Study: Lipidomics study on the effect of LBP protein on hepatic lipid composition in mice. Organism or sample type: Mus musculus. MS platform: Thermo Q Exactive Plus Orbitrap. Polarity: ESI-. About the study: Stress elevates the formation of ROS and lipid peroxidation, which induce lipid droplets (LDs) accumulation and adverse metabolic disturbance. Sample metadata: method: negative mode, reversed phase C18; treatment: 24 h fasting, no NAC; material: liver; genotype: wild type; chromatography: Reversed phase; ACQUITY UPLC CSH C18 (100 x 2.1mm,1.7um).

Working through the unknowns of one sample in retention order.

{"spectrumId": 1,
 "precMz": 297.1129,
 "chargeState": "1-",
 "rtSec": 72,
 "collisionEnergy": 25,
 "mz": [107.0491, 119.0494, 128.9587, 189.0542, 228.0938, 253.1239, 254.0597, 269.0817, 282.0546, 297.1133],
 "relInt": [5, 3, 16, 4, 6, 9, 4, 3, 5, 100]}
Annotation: Tentative composition C18H17O4-. The spectrum may be mixed.

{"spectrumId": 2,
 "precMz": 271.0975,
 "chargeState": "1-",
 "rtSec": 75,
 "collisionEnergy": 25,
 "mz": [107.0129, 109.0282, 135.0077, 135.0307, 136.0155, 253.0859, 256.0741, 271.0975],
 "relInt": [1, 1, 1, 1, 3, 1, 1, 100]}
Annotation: [M-H]- of C16H16O4; best candidate, uncertain: Angolensin (r), COc1ccc(C(C)C(=O)c2ccc(O)cc2O)cc1. Likely class: Stilbenes.
Peak assignments: m/z 136.0155 C7H4O3-• | m/z 253.0859 C16H13O3- (H2O lost) | m/z 256.0741 C15H12O4-• | m/z 271.0975 precursor
Structure candidates for C16H16O4 [M-H]-, most likely first: 0.59 Angolensin (r), COc1ccc(C(C)C(=O)c2ccc(O)cc2O)cc1 | 0.41 something else

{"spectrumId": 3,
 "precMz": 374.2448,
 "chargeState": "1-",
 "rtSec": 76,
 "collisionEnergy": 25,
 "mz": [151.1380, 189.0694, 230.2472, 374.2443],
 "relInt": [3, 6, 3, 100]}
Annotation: Tentative composition C21H32N3O3-. Another ion of the same compound would help confirm this.

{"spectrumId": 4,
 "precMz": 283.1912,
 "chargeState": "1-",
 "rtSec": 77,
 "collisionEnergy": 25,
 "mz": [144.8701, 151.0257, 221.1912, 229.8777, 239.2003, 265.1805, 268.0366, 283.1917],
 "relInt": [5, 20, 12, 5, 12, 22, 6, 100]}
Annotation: Likely formula C16H28O4 ([M-H]-, ion C16H27O4-).

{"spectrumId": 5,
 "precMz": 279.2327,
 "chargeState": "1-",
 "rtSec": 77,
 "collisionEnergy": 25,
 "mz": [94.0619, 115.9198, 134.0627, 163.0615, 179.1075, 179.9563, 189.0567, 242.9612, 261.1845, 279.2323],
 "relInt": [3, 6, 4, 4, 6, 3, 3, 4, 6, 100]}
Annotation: Tentative composition C18H31O2-. This scan alone may not settle the call. The spectrum may be mixed.

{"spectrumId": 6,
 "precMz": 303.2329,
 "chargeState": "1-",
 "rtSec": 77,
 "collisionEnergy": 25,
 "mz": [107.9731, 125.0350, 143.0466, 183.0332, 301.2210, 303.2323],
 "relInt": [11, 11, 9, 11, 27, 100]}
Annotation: Tentative composition C20H31O2-.

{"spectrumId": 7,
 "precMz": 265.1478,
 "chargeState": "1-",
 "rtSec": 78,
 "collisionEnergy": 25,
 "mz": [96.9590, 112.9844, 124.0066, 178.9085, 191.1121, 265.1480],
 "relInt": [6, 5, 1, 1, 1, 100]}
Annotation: Tentative composition C12H25O4S-.

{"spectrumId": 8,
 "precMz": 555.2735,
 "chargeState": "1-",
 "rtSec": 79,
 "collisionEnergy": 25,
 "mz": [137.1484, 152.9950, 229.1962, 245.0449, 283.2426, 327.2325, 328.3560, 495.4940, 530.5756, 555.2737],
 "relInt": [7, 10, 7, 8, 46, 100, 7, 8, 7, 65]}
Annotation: A weak lead: LPG 22:6, C28H45O9P, [M-H]-.
Peak assignments: m/z 152.9950 C3H6O5P- | m/z 229.1962 C17H25- | m/z 245.0449 C13H9O5- | m/z 283.2426 C21H31- | m/z 327.2325 C22H31O2- | m/z 555.2737 precursor

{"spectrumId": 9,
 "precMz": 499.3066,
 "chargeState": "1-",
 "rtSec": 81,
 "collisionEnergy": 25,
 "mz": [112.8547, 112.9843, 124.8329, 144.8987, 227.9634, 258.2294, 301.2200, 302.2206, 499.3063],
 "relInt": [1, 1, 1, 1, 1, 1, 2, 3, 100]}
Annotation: Tentative composition C30H43O6-. Another ion of the same compound would help confirm this.

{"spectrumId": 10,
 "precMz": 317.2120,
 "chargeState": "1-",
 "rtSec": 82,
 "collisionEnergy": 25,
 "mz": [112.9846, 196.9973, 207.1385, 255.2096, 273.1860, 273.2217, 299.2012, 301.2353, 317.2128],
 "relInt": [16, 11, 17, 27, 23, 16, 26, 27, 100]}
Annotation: Ion formula C20H29O3-; adduct and structure open.
Peak assignments: m/z 207.1385 C13H19O2- | m/z 273.1860 C18H25O2- (C2H4O lost) | m/z 273.2217 C19H29O- (CO2 lost) | m/z 299.2012 C20H27O2- (H2O lost) | m/z 317.2128 precursor

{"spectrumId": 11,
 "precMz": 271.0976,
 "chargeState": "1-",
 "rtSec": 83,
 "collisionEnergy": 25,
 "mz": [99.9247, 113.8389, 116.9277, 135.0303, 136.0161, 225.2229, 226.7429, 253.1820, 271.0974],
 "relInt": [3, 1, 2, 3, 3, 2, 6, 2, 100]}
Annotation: Tentative composition C16H15O4-.

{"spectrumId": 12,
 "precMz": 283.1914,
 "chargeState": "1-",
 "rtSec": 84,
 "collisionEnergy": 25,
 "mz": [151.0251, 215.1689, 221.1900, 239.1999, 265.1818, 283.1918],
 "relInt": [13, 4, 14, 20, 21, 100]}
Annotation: Ion formula C16H27O4-; adduct and structure open. This scan alone may not settle the call.

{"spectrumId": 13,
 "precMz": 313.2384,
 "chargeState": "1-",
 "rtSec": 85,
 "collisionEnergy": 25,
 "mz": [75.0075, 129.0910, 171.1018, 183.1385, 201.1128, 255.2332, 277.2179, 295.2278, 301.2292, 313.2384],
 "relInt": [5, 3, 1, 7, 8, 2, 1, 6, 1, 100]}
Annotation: Probably FA 18:1;O2, C18H34O4, as [M-H]-.
Peak assignments: m/z 129.0910 C7H13O2- | m/z 171.1018 C9H15O3- | m/z 183.1385 C11H19O2- | m/z 201.1128 C10H17O4- | m/z 255.2332 C16H31O2- (C2H2O2 lost) | m/z 277.2179 C18H29O2- (2 H2O lost) | m/z 295.2278 C18H31O3- (H2O lost) | m/z 313.2384 precursor

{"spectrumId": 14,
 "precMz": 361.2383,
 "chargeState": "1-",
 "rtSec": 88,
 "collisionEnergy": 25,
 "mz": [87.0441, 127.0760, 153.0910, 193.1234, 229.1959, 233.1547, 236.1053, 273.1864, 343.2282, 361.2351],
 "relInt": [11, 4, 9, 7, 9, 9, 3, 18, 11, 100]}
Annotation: Mass differences fit H2O to 343.2282, C5H8O4 to 229.1959.

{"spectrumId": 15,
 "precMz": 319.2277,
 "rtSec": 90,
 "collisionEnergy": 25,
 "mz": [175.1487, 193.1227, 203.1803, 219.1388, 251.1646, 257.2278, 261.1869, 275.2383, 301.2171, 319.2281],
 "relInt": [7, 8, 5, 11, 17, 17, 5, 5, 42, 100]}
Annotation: Ion formula C20H31O3-; adduct and structure open. This scan alone may not settle the call.
Peak assignments: m/z 175.1487 C13H19- | m/z 193.1227 C12H17O2- | m/z 203.1803 C15H23- | m/z 219.1388 C14H19O2- | m/z 251.1646 C15H23O3- (C5H8 lost) | m/z 257.2278 C19H29- (CH2O3 lost) | m/z 275.2383 C19H31O- (CO2 lost) | m/z 301.2171 C20H29O2- (H2O lost) | m/z 319.2281 precursor

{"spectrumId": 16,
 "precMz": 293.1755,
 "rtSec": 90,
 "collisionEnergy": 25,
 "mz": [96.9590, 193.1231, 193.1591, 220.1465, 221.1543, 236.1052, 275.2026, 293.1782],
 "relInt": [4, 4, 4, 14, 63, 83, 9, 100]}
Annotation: Tentative formulas, best first: C17H25O4- (61% of fragment height). Under C17H25O4-: fragments: 221.1543 C14H21O2-, 193.1591 C13H21O-, 193.1231 C12H17O2-.

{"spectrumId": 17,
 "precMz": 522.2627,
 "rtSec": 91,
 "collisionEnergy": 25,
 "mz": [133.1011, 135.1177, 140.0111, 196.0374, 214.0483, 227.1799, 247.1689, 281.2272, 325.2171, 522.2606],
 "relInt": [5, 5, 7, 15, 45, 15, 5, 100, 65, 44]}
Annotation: A weak lead: LPE 22:7, C27H42NO7P, [M-H]-.
Peak assignments: m/z 135.1177 C10H15- | m/z 140.0111 C2H7NO4P- | m/z 196.0374 C5H11NO5P- | m/z 214.0483 C5H13NO6P- | m/z 227.1799 C17H23- | m/z 281.2272 C21H29- | m/z 325.2171 C22H29O2- | m/z 522.2606 precursor

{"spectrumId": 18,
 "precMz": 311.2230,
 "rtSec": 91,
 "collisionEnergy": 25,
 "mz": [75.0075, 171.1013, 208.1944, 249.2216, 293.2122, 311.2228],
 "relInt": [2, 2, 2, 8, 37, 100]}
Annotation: Probably FA 18:2;O2, C18H32O4, as [M-H]-.
Peak assignments: m/z 249.2216 C17H29O- (CH2O3 lost) | m/z 293.2122 C18H29O3- (H2O lost) | m/z 311.2228 precursor

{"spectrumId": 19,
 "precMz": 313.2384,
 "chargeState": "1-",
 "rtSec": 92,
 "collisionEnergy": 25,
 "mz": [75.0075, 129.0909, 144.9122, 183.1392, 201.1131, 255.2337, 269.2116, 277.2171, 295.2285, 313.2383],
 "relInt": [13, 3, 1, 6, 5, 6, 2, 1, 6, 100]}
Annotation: Likely formula C18H34O4 ([M-H]-, ion C18H33O4-).
Peak assignments: m/z 183.1392 C11H19O2- | m/z 201.1131 C10H17O4- | m/z 255.2337 C16H31O2- (C2H2O2 lost) | m/z 269.2116 C16H29O3- (C2H4O lost) | m/z 277.2171 C18H29O2- (2 H2O lost) | m/z 295.2285 C18H31O3- (H2O lost) | m/z 313.2383 precursor

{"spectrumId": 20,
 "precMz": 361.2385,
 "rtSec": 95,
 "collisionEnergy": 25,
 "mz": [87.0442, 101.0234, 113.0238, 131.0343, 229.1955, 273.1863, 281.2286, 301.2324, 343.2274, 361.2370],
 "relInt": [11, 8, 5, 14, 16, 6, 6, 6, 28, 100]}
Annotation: A weak lead: FA 22:5;O2, C22H34O4, [M-H]-.
Peak assignments: m/z 87.0442 C4H7O2- | m/z 101.0234 C4H5O3- | m/z 113.0238 C5H5O3- | m/z 131.0343 C5H7O4- | m/z 229.1955 C17H25- | m/z 273.1863 C18H25O2- (C4H8O2 lost) | m/z 343.2274 C22H31O3- (H2O lost) | m/z 361.2370 precursor

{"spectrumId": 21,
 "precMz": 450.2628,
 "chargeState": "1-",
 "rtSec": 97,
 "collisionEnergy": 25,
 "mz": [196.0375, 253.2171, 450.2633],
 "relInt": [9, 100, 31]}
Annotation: A weak lead: LPE 16:1, C21H42NO7P, [M-H]-.
Peak assignments: m/z 196.0375 C5H11NO5P- | m/z 253.2171 C16H29O2- | m/z 450.2633 precursor

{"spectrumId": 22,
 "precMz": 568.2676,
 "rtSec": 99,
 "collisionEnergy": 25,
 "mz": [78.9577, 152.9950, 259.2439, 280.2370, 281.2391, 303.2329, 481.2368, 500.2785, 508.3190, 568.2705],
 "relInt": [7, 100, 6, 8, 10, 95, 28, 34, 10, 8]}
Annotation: Tentative composition C28H43NO9P-.
Peak assignments: m/z 152.9950 C3H6O5P- | m/z 259.2439 C19H31- | m/z 303.2329 C20H31O2- | m/z 481.2368 C25H38O7P- (C3H5NO2 lost) | m/z 568.2705 precursor

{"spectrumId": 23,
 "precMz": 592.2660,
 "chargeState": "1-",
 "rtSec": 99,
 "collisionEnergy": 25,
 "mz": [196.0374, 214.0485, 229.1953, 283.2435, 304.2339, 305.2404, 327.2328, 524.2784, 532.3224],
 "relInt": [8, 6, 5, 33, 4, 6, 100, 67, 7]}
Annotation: A weak lead: LPE 22:6, C27H44NO7P, [M-H+HCOONa]-. Another ion of the same compound would help confirm this.
Peak assignments: m/z 229.1953 C17H25- | m/z 283.2435 C21H31- | m/z 327.2328 C22H31O2- | m/z 524.2784 C27H43NO7P- (CHNaO2 lost)

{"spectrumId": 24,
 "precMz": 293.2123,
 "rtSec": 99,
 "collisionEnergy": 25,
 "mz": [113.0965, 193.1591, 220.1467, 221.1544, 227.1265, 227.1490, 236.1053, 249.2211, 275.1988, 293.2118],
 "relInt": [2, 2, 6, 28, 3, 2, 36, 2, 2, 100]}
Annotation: Ion formula C18H29O3-; adduct and structure open. This scan alone may not settle the call.

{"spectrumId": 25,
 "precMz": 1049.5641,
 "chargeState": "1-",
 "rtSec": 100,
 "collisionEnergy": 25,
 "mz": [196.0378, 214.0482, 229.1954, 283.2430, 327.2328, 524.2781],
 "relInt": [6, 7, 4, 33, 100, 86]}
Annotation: Tentative composition C54H87N2O14P2-. Likely class: Glycerophospholipids.
Peak assignments: m/z 196.0378 C5H11NO5P- | m/z 214.0482 C5H13NO6P- | m/z 229.1954 C17H25-

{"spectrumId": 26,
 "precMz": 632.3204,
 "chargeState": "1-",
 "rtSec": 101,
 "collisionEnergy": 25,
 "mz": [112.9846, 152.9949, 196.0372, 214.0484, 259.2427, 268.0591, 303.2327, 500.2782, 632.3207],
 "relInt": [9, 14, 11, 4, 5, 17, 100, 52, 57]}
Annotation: Tentative composition C28H52NNaO11P-. Another ion of the same compound would help confirm this.
Peak assignments: m/z 112.9846 C2H2NaO4- | m/z 259.2427 C19H31- | m/z 303.2327 C20H31O2- | m/z 500.2782 C25H43NO7P- | m/z 632.3207 precursor

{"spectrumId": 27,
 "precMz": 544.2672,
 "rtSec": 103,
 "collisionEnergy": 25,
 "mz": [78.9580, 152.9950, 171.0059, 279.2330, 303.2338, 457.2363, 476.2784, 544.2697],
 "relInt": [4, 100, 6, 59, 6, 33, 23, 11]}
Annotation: A weak lead: LPS 20:4, C26H44NO9P, [M-H]-.
Peak assignments: m/z 152.9950 C3H6O5P- | m/z 171.0059 C3H8O6P- | m/z 279.2330 C18H31O2- | m/z 457.2363 C23H38O7P- (C3H5NO2 lost) | m/z 544.2697 precursor

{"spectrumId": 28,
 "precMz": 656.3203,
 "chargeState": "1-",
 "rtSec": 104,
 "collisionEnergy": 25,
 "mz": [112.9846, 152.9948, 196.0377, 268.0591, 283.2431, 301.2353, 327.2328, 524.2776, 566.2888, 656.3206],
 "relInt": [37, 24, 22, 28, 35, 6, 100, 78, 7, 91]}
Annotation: Tentative composition C30H52NNaO11P-. Another ion of the same compound would help confirm this.
Peak assignments: m/z 112.9846 C2H2NaO4- | m/z 283.2431 C21H31- | m/z 327.2328 C22H31O2- | m/z 524.2776 C27H43NO7P- | m/z 566.2888 C29H45NO8P- (CH7NaO3 lost) | m/z 656.3206 precursor

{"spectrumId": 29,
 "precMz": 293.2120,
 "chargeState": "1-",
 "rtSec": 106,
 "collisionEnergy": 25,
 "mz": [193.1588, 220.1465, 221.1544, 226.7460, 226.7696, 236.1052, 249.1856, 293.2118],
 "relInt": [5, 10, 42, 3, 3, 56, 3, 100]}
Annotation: Likely formula C18H30O3 ([M-H]-, ion C18H29O3-).

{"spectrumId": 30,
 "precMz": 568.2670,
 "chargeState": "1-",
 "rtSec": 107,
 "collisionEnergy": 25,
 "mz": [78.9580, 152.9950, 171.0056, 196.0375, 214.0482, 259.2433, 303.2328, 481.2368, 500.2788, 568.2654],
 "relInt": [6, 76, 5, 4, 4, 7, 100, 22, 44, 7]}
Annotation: Probably LPS 22:6, C28H44NO9P, as [M-H]-.
Peak assignments: m/z 152.9950 C3H6O5P- | m/z 171.0056 C3H8O6P- | m/z 196.0375 C5H11NO5P- | m/z 214.0482 C5H13NO6P- | m/z 259.2433 C19H31- | m/z 303.2328 C20H31O2- | m/z 481.2368 C25H38O7P- (C3H5NO2 lost) | m/z 568.2654 precursor

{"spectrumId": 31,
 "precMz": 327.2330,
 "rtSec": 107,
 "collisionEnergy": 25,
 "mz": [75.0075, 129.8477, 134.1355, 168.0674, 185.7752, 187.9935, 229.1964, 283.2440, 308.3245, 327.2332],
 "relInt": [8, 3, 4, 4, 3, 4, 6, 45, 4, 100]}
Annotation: Tentative composition C22H31O2-. Possibly formed in the source.

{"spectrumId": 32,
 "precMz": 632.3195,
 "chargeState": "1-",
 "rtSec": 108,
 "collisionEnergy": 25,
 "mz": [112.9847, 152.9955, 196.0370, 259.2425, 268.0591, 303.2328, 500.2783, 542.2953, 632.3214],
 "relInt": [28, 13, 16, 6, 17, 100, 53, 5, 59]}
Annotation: Tentative composition C28H52NNaO11P-. Another ion of the same compound would help confirm this.
Peak assignments: m/z 112.9847 C2H2NaO4- | m/z 259.2425 C19H31- | m/z 303.2328 C20H31O2- | m/z 500.2783 C25H43NO7P- | m/z 632.3214 precursor

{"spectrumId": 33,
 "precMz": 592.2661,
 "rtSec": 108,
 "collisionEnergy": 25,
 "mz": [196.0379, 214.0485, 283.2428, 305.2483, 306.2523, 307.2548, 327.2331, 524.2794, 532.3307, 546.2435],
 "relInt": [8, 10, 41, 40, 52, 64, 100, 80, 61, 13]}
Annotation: Tentative composition C28H44NNaO9P-. Another ion of the same compound would help confirm this. The spectrum may be mixed.
Peak assignments: m/z 283.2428 C21H31- | m/z 305.2483 C20H33O2- | m/z 327.2331 C22H31O2- | m/z 524.2794 C27H43NO7P- (CHNaO2 lost)

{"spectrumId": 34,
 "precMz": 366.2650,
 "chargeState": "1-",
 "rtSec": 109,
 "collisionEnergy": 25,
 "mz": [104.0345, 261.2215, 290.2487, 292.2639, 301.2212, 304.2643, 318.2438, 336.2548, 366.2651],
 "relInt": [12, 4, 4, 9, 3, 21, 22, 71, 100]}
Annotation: A weak lead: FA 18:2 amide of serine, C21H37NO4, [M-H]-.
Peak assignments: m/z 104.0345 C3H6NO3- | m/z 261.2215 C18H29O- | m/z 290.2487 C19H32NO- (C2H4O3 lost) | m/z 292.2639 C19H34NO- (C2H2O3 lost) | m/z 304.2643 C20H34NO- (CH2O3 lost) | m/z 318.2438 C20H32NO2- (CH4O2 lost) | m/z 336.2548 C20H34NO3- (CH2O lost) | m/z 366.2651 precursor
